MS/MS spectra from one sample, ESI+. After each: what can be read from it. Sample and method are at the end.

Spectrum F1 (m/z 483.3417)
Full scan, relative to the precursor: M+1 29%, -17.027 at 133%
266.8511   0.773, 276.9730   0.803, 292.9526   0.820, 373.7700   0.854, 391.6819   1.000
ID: Ion formula probably C26H47N2O6+. This ion alone may not settle the call. Much of the strong signal is not assigned to this ion. tR 3.0 min. CE 53.

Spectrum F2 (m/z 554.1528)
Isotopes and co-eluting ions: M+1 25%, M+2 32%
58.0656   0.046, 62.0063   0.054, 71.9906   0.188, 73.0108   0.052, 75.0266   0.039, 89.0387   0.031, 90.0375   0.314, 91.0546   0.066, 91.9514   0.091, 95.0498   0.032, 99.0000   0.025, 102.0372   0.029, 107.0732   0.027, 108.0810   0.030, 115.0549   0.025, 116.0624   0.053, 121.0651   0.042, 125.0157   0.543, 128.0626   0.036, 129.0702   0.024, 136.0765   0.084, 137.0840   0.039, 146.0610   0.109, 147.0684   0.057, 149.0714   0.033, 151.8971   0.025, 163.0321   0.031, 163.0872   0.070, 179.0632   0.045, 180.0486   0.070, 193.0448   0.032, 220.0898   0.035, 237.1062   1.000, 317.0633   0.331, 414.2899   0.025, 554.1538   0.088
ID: Not annotated. tR 3.0 min. CE 53.

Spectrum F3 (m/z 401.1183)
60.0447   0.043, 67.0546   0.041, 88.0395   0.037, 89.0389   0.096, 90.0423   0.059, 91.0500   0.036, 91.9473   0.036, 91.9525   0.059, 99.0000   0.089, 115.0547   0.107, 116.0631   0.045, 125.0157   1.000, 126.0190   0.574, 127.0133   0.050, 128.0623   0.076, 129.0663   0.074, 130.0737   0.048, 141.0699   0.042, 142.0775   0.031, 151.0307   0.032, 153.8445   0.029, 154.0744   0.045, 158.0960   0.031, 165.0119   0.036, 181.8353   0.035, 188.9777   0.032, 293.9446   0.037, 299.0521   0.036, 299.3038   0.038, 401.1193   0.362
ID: Unassigned. tR 2.8 min. CE 53.

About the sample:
Organism: Rattus norvegicus
Acquired on: Thermo Q Exactive Orbitrap
Treatment: vehicle (saline)
Time: 3 weeks treatment
Material: serum
Health: control (group housed)
Run details: chromatography: HILIC; SeQuant ZIC-HILIC (150 x 2.1mm,5um); group: Control
Data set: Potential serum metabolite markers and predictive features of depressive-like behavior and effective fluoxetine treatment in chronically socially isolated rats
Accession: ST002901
